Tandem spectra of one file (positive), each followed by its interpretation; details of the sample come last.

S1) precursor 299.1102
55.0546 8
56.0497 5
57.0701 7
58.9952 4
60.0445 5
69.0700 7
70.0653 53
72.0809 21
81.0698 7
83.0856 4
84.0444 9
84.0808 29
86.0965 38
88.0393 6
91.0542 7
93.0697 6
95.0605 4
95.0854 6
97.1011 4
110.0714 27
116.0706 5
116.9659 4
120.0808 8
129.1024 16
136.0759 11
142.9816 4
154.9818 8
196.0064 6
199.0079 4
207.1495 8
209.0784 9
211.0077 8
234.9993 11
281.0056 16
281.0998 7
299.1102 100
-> Neutral losses: H2O to 281.0998. Formula candidates: C10H15N6O5+ (78% of fragment height). The first would be C10H14N6O5 as [M+H]+. Assuming C10H15N6O5+: assigned ions: 281.0998 C10H13N6O4+, 209.0784 C7H9N6O2+, 129.1024 C6H13N2O+, 116.0706 C5H10NO2+, 110.0714 C5H8N3+, 95.0605 C5H7N2+, 88.0393 C3H6NO2+, 86.0965 C5H12N+, 84.0808 C5H10N+, 84.0444 C4H6NO+, 83.0856 C6H11+, 81.0698 C6H9+, 72.0809 C4H10N+, 70.0653 C4H8N+, 69.0700 C5H9+, 60.0445 C2H6NO+, 57.0701 C4H9+, 56.0497 C3H6N+, 55.0546 C4H7+. RT 128 s.

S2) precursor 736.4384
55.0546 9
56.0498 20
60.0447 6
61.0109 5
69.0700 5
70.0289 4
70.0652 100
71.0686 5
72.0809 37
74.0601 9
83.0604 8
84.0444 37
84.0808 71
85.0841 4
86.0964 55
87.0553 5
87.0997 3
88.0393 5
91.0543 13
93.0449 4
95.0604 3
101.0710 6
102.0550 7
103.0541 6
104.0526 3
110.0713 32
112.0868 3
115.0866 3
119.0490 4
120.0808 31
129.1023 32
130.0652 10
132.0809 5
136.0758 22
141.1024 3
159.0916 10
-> Low-mass fragments fit 159.0916 C10H11N2+, 136.0758 C8H10NO+, 132.0809 C9H10N+, 130.0652 C9H8N+, 129.1023 C6H13N2O+, 120.0808 C8H10N+, 110.0713 C5H8N3+, 103.0541 C8H7+, 102.0550 C4H8NO2+, 101.0710 C4H9N2O+, 91.0543 C7H7+, 88.0393 C3H6NO2+, 86.0964 C5H12N+, 84.0808 C5H10N+, 84.0444 C4H6NO+, 83.0604 C4H7N2+, 74.0601 C3H8NO+, 72.0809 C4H10N+, 70.0652 C4H8N+, 69.0700 C5H9+, 60.0447 C2H6NO+, 56.0498 C3H6N+, 55.0546 C4H7+. Commonly read as 136.0758 (tyrosine immonium), 120.0808 (phenylalanine immonium), 110.0713 (histidine immonium), though other structures fit. RT 151 s.

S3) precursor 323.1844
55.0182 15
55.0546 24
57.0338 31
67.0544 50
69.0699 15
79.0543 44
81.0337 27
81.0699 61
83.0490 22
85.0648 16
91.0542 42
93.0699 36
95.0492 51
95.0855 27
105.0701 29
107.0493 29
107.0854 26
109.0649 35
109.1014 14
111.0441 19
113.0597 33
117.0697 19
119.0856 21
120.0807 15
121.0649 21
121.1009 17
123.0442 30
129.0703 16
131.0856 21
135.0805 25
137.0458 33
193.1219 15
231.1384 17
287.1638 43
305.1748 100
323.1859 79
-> Neutral losses: H2O to 305.1748, 2 H2O to 287.1638. Formula candidates: C18H27O5+ (95% of fragment height). Assuming C18H27O5+: fragment formulas: 305.1748 C18H25O4+, 287.1638 C18H23O3+, 231.1384 C15H19O2+, 193.1219 C12H17O2+, 135.0805 C9H11O+, 131.0856 C10H11+, 129.0703 C10H9+, 123.0442 C7H7O2+, 121.1009 C9H13+, 121.0649 C8H9O+, 119.0856 C9H11+, 117.0697 C9H9+, 113.0597 C6H9O2+, 111.0441 C6H7O2+, 109.1014 C8H13+, 109.0649 C7H9O+, 107.0854 C8H11+, 107.0493 C7H7O+, 105.0701 C8H9+, 95.0855 C7H11+, 95.0492 C6H7O+, 93.0699 C7H9+, 91.0542 C7H7+, 85.0648 C5H9O+, 83.0490 C5H7O+, 81.0699 C6H9+, 81.0337 C5H5O+, 79.0543 C6H7+, 69.0699 C5H9+, 67.0544 C5H7+, 57.0338 C3H5O+, 55.0546 C4H7+, 55.0182 C3H3O+. RT 148 s.

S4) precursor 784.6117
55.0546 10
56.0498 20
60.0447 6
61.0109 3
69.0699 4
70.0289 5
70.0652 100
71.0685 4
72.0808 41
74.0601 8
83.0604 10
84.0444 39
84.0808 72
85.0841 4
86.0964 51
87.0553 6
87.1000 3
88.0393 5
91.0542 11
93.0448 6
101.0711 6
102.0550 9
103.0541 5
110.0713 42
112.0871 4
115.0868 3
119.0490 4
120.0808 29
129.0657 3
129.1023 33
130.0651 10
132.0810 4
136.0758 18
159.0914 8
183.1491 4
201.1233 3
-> Low-mass fragments fit 159.0914 C10H11N2+, 136.0758 C8H10NO+, 130.0651 C9H8N+, 129.1023 C6H13N2O+, 120.0808 C8H10N+, 110.0713 C5H8N3+, 102.0550 C4H8NO2+, 101.0711 C4H9N2O+, 93.0448 C5H5N2+, 91.0542 C7H7+, 87.0553 C3H7N2O+, 86.0964 C5H12N+, 84.0808 C5H10N+, 84.0444 C4H6NO+, 83.0604 C4H7N2+, 74.0601 C3H8NO+, 72.0808 C4H10N+, 70.0652 C4H8N+, 60.0447 C2H6NO+, 56.0498 C3H6N+, 55.0546 C4H7+. Commonly read as 136.0758 (tyrosine immonium), 120.0808 (phenylalanine immonium), 110.0713 (histidine immonium), though other structures fit. RT 147 s.

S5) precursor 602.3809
55.0181 13 C3H3O+
55.0546 12 C4H7+
57.0338 20 C3H5O+
57.0703 11 C4H9+
67.0544 27 C5H7+
69.0700 15 C5H9+
79.0543 56 C6H7+
81.0336 38 C5H5O+
81.0699 36 C6H9+
85.0284 27 C4H5O2+
86.0964 11 C5H12N+
91.0542 20 C7H7+
93.0699 18 C7H9+
95.0491 15 C6H7O+
95.0856 27 C7H11+
98.9843 17 H4O4P+
107.0492 12 C7H7O+
109.0647 24 C7H9O+
119.0857 14 C9H11+
121.0648 21 C8H9O+
123.0805 36 C8H11O+
129.0546 45 C6H9O3+
137.0599 55 C8H9O2+
147.0803 12 C10H11O+
155.0102 13 C3H8O5P+
165.0911 40 C10H13O2+
184.0734 18 C5H15NO4P+
211.0965 100 C11H15O4+
239.1278 69 C13H19O4+
266.2846 10 C18H36N+
279.2680 11 C19H35O+
294.3152 12 C20H40N+
319.0949 10 C13H20O7P+
342.3084 17
364.2607 30 C18H39NO4P+
392.2927 25 C20H43NO4P+
-> Ion formula probably C31H57NO8P+. This ion alone may not settle the call. Confidence 0.67. RT 186 s.

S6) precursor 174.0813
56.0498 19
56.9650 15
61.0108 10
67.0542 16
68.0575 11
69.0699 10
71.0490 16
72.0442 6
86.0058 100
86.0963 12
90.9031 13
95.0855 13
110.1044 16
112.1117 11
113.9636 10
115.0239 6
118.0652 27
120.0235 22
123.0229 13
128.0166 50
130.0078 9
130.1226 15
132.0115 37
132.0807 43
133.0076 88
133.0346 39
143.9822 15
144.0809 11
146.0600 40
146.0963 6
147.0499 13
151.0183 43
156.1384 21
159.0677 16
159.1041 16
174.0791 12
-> Low-mass fragments fit 112.1117 C7H14N+, 95.0855 C7H11+, 69.0699 C5H9+, 56.0498 C3H6N+. RT 81 s.

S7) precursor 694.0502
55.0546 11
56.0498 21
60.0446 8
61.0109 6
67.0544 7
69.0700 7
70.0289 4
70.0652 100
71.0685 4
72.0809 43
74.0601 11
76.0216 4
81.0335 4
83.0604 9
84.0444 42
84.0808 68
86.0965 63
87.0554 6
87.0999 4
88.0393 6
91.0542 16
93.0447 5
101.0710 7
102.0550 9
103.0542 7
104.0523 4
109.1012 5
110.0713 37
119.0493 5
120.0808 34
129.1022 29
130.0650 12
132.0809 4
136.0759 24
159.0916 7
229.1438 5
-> Low-mass fragments fit 159.0916 C10H11N2+, 136.0759 C8H10NO+, 130.0650 C9H8N+, 129.1022 C6H13N2O+, 120.0808 C8H10N+, 110.0713 C5H8N3+, 103.0542 C8H7+, 102.0550 C4H8NO2+, 101.0710 C4H9N2O+, 93.0447 C5H5N2+, 91.0542 C7H7+, 88.0393 C3H6NO2+, 87.0554 C3H7N2O+, 86.0965 C5H12N+, 84.0808 C5H10N+, 84.0444 C4H6NO+, 83.0604 C4H7N2+, 74.0601 C3H8NO+, 72.0809 C4H10N+, 70.0652 C4H8N+, 69.0700 C5H9+, 67.0544 C5H7+, 60.0446 C2H6NO+, 56.0498 C3H6N+, 55.0546 C4H7+. Commonly read as 136.0759 (tyrosine immonium), 120.0808 (phenylalanine immonium), 110.0713 (histidine immonium), though other structures fit. RT 148 s.

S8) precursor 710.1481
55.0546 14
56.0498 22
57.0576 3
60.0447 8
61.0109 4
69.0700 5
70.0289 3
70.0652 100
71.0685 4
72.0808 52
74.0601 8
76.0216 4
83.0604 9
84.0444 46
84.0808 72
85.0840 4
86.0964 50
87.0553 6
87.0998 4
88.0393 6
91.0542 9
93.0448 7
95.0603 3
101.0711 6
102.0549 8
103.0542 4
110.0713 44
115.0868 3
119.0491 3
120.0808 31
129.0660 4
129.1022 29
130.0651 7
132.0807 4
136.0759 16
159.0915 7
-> Low-mass fragments fit 159.0915 C10H11N2+, 136.0759 C8H10NO+, 130.0651 C9H8N+, 129.1022 C6H13N2O+, 120.0808 C8H10N+, 110.0713 C5H8N3+, 102.0549 C4H8NO2+, 101.0711 C4H9N2O+, 93.0448 C5H5N2+, 91.0542 C7H7+, 88.0393 C3H6NO2+, 87.0553 C3H7N2O+, 86.0964 C5H12N+, 84.0808 C5H10N+, 84.0444 C4H6NO+, 83.0604 C4H7N2+, 74.0601 C3H8NO+, 72.0808 C4H10N+, 70.0652 C4H8N+, 60.0447 C2H6NO+, 56.0498 C3H6N+, 55.0546 C4H7+. Commonly read as 136.0759 (tyrosine immonium), 120.0808 (phenylalanine immonium), 110.0713 (histidine immonium), though other structures fit. Formula candidates: C20H32N5O23+ (100% of fragment height). RT 146 s.

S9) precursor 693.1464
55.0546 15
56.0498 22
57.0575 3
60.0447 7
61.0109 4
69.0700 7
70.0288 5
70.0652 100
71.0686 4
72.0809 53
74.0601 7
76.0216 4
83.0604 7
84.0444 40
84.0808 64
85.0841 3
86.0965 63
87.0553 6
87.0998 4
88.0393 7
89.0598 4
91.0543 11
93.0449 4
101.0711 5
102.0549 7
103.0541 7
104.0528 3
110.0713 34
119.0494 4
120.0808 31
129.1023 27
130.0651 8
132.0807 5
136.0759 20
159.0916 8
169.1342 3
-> Formula candidates: C22H33N2O23+ (94% of fragment height). The first would be C22H32N2O23 as [M+H]+. Assuming C22H33N2O23+: peaks explained: 159.0916 C10H11N2+, 136.0759 C8H10NO+, 132.0807 C9H10N+, 130.0651 C9H8N+, 129.1023 C6H13N2O+, 120.0808 C8H10N+, 119.0494 C8H7O+, 103.0541 C8H7+, 102.0549 C4H8NO2+, 101.0711 C4H9N2O+, 91.0543 C7H7+, 89.0598 C4H9O2+, 88.0393 C3H6NO2+, 87.0553 C3H7N2O+, 86.0965 C5H12N+, 84.0808 C5H10N+, 84.0444 C4H6NO+, 83.0604 C4H7N2+, 74.0601 C3H8NO+, 72.0809 C4H10N+, 70.0652 C4H8N+, 70.0288 C3H4NO+, 69.0700 C5H9+, 60.0447 C2H6NO+, 56.0498 C3H6N+, 55.0546 C4H7+. RT 147 s.

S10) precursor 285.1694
55.0546 12 C4H7+
57.0338 16 C3H5O+
60.9910 8 CHO3+
65.0387 11 C5H5+
67.0544 20 C5H7+
68.0496 12
79.0542 20 C6H7+
81.0335 76 C5H5O+
81.0699 22 C6H9+
83.0492 10 C5H7O+
83.0855 26 C6H11+
85.0284 26 C4H5O2+
91.0542 24 C7H7+ (loss of C8H18O5)
92.0495 29
93.0699 15 C7H9+ (loss of C8H16O5)
95.0492 26 C6H7O+ (loss of C9H18O4)
95.0855 11 C7H11+ (loss of C8H14O5)
105.0699 19 C8H9+ (loss of C7H16O5)
108.0444 67
110.0600 9
119.0856 19 C9H11+ (loss of C6H14O5)
121.1011 9 C9H13+ (loss of C6H12O5)
129.0700 11 C10H9+ (loss of C5H16O5)
130.0166 9
131.0855 12 C10H11+ (loss of C5H14O5)
133.1012 10 C10H13+ (loss of C5H12O5)
147.1168 16 C11H15+ (loss of C4H10O5)
156.0113 100
157.1012 14 C12H13+ (loss of C3H12O5)
164.0166 10
175.1117 18 C12H15O+ (loss of C3H10O4)
193.1224 62 C12H17O2+ (loss of C3H8O3)
211.1328 32 C12H19O3+ (loss of C3H6O2)
238.9913 19
267.1590 22 C15H23O4+ (loss of H2O)
285.1691 47 C15H25O5+ precursor
-> The ion is C15H25O5+. Confidence 0.98. RT 156 s.
Chance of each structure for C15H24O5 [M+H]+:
  CCC=CCC1C(=O)CCC1CC(=O)OCC(O)CO 0.20
  O=C(CCCCCCCc1ccco1)OCC(O)CO (in silico) 0.15
  not listed 0.65

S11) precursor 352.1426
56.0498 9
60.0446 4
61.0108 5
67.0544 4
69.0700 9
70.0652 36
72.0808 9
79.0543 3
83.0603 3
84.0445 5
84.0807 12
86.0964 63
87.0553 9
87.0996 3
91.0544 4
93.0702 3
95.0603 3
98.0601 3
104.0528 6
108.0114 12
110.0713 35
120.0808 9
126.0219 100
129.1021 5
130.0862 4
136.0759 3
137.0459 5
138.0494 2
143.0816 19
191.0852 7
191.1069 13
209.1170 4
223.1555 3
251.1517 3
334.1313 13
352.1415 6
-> Neutral losses: H2O to 334.1313. Low-mass fragments fit 143.0816 C6H11N2O2+, 137.0459 C5H5N4O+, 129.1021 C6H13N2O+, 120.0808 C8H10N+, 110.0713 C5H8N3+, 87.0553 C3H7N2O+, 86.0964 C5H12N+, 84.0807 C5H10N+, 72.0808 C4H10N+, 70.0652 C4H8N+, 69.0700 C5H9+, 56.0498 C3H6N+. Commonly read as 110.0713 (histidine immonium), 86.0964 (leucine or isoleucine immonium), 70.0652 (proline immonium), though other structures fit. Formula candidates: C15H22N5O3S+ (95% of fragment height). RT 135 s.

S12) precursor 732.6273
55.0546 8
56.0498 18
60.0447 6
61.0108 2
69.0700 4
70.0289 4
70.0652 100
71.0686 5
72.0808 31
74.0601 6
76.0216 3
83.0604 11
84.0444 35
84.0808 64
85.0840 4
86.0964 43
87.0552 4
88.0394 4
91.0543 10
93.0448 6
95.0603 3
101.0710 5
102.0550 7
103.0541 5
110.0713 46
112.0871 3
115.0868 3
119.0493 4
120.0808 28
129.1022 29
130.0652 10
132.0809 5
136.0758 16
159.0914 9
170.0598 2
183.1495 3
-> Low-mass fragments fit 159.0914 C10H11N2+, 136.0758 C8H10NO+, 130.0652 C9H8N+, 129.1022 C6H13N2O+, 120.0808 C8H10N+, 110.0713 C5H8N3+, 102.0550 C4H8NO2+, 93.0448 C5H5N2+, 91.0543 C7H7+, 86.0964 C5H12N+, 84.0808 C5H10N+, 84.0444 C4H6NO+, 83.0604 C4H7N2+, 74.0601 C3H8NO+, 72.0808 C4H10N+, 70.0652 C4H8N+, 60.0447 C2H6NO+, 56.0498 C3H6N+, 55.0546 C4H7+. Commonly read as 136.0758 (tyrosine immonium), 120.0808 (phenylalanine immonium), 110.0713 (histidine immonium), though other structures fit. Formula candidates: C41H86N3O5S+ (98% of fragment height). RT 147 s.

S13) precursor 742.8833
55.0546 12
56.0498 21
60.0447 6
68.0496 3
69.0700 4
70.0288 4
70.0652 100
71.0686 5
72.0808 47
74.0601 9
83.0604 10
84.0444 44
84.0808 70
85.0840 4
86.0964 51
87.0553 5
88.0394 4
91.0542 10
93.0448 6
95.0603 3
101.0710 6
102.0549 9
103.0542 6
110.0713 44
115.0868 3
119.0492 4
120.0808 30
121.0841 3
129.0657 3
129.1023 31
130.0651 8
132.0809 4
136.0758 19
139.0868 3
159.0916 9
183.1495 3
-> Low-mass fragments fit 159.0916 C10H11N2+, 136.0758 C8H10NO+, 130.0651 C9H8N+, 129.1023 C6H13N2O+, 120.0808 C8H10N+, 110.0713 C5H8N3+, 103.0542 C8H7+, 102.0549 C4H8NO2+, 101.0710 C4H9N2O+, 93.0448 C5H5N2+, 91.0542 C7H7+, 86.0964 C5H12N+, 84.0808 C5H10N+, 84.0444 C4H6NO+, 83.0604 C4H7N2+, 74.0601 C3H8NO+, 72.0808 C4H10N+, 70.0652 C4H8N+, 60.0447 C2H6NO+, 56.0498 C3H6N+, 55.0546 C4H7+. Commonly read as 136.0758 (tyrosine immonium), 120.0808 (phenylalanine immonium), 110.0713 (histidine immonium), though other structures fit. RT 147 s.

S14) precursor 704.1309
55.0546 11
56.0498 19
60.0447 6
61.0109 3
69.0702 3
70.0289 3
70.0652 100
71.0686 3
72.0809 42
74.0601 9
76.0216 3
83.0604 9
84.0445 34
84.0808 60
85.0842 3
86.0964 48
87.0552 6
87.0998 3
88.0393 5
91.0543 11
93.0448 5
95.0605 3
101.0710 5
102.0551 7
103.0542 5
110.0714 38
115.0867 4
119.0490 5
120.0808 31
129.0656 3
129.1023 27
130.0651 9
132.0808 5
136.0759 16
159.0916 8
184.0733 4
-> Low-mass fragments fit 159.0916 C10H11N2+, 136.0759 C8H10NO+, 132.0808 C9H10N+, 130.0651 C9H8N+, 129.1023 C6H13N2O+, 120.0808 C8H10N+, 110.0714 C5H8N3+, 103.0542 C8H7+, 102.0551 C4H8NO2+, 101.0710 C4H9N2O+, 91.0543 C7H7+, 87.0552 C3H7N2O+, 86.0964 C5H12N+, 84.0808 C5H10N+, 84.0445 C4H6NO+, 83.0604 C4H7N2+, 74.0601 C3H8NO+, 72.0809 C4H10N+, 70.0652 C4H8N+, 60.0447 C2H6NO+, 56.0498 C3H6N+, 55.0546 C4H7+. Commonly read as 136.0759 (tyrosine immonium), 120.0808 (phenylalanine immonium), 110.0714 (histidine immonium), though other structures fit. RT 147 s.

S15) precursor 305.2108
55.0182 15 C3H3O+
55.0546 30 C4H7+
67.0544 55 C5H7+
69.0700 35 C5H9+
79.0543 47 C6H7+
81.0699 55 C6H9+
83.0855 18 C6H11+
91.0542 42 C7H7+
93.0699 45 C7H9+
95.0492 48 C6H7O+
95.0856 24 C7H11+
105.0699 34 C8H9+
107.0492 21 C7H7O+ (loss of C12H22O2)
107.0856 25 C8H11+ (loss of C11H18O3)
109.0648 27 C7H9O+ (loss of C12H20O2)
113.0596 17 C6H9O2+ (loss of C13H20O)
117.0699 21 C9H9+ (loss of C10H20O3)
119.0855 31 C9H11+ (loss of C10H18O3)
121.0649 13 C8H9O+ (loss of C11H20O2)
121.1011 20 C9H13+ (loss of C10H16O3)
129.0699 14 C10H9+ (loss of C9H20O3)
131.0856 27 C10H11+ (loss of C9H18O3)
133.1013 18 C10H13+ (loss of C9H16O3)
135.0805 32 C9H11O+ (loss of C10H18O2)
143.0855 14 C11H11+ (loss of C8H18O3)
145.1012 28 C11H13+ (loss of C8H16O3)
147.0805 15 C10H11O+ (loss of C9H18O2)
149.0962 17 C10H13O+ (loss of C9H16O2)
157.1011 13 C12H13+ (loss of C7H16O3)
161.0963 15 C11H13O+ (loss of C8H16O2)
163.1116 16 C11H15O+ (loss of C8H14O2)
171.1166 13 C13H15+ (loss of C6H14O3)
255.1745 13 C18H23O+ (loss of CH6O2)
273.1850 62 C18H25O2+ (loss of CH4O)
287.2035 78
305.2112 100 C19H29O3+ precursor
-> The ion is C19H29O3+. Confidence 1.00. RT 168 s.

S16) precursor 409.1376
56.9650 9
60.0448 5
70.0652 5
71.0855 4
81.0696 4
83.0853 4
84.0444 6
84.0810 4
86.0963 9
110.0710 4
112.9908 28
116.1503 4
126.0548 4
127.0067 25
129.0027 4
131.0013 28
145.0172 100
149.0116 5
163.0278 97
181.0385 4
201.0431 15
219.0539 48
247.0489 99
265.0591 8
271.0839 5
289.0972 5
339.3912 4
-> Low-mass fragments fit 86.0963 C5H12N+, 84.0444 C4H6NO+. RT 112 s.

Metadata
Source: Mus musculus
Instrument: Q Exactive
Preparation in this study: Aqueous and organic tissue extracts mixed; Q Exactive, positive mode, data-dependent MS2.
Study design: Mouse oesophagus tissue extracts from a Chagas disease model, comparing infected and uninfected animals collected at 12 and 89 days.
Sample metadata: material: oesophagus tissue; extract: aqueous and organic extracts mixed; method: Q Exactive, positive mode, ddMS2
Project: Mice GIMap Oesophagus Positive
